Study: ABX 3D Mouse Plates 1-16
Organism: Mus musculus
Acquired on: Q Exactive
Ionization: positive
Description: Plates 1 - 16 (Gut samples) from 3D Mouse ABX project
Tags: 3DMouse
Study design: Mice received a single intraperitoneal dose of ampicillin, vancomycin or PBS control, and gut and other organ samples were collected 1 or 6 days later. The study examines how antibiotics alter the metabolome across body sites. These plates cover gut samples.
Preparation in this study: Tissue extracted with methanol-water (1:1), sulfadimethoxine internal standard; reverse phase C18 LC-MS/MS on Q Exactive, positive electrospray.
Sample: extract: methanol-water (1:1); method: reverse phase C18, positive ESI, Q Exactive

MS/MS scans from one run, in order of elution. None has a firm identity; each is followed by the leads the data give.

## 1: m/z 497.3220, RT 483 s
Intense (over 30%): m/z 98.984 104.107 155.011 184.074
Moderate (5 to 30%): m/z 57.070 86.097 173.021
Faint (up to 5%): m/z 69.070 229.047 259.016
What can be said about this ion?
Small ions: 104.107 C5H14NO+, 86.097 C5H12N+, 57.070 C4H9+. Possible markers: 104.107 (choline). Formula: undetermined. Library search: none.

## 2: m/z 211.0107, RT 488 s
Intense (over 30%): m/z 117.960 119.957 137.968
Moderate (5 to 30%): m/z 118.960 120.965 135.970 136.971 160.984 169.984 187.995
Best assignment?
Reads as inorganic or metal-containing ion. (p = 0.80)

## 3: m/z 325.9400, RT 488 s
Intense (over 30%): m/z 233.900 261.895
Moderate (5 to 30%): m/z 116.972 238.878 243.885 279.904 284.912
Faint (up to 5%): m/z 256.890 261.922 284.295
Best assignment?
Reads as inorganic or metal-containing ion. (p = 0.80)

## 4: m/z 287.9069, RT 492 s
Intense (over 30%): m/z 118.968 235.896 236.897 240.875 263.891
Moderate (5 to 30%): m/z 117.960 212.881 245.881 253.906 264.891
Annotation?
Reads as inorganic or metal-containing ion. (p = 0.80)

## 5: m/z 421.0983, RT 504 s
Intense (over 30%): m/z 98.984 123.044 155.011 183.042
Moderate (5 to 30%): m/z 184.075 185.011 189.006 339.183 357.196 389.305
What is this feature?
Small ions: 123.044 C7H7O2+. Ranked ion formulas (unconfirmed): C20H22ClN2O4S+, score 0.29. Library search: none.

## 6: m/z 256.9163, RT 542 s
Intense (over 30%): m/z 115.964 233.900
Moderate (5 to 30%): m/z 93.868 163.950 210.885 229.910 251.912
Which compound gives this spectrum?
Reads as inorganic or metal-containing ion. (p = 0.80)

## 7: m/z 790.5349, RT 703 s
Intense (over 30%): m/z 120.966 164.009 [C2H8NNaO4P+] 649.517 [C41H70NaO4+ loss of C2H8NO4P]
Moderate (5 to 30%): m/z 59.050 [C3H7O+] 71.086 [C5H11+] 184.073 245.828 331.892 341.307 [C21H41O3+] 650.526
Identity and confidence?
Tentative composition C43H78NNaO8P+. Likely class: Glycerophospholipids. (p = 0.58)

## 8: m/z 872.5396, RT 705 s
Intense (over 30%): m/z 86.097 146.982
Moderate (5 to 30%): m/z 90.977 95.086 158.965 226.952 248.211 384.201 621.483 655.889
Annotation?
Small ions: 95.086 C7H11+, 86.097 C5H12N+. Possible markers: 86.097 (leucine or isoleucine immonium). Formula: undetermined. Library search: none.
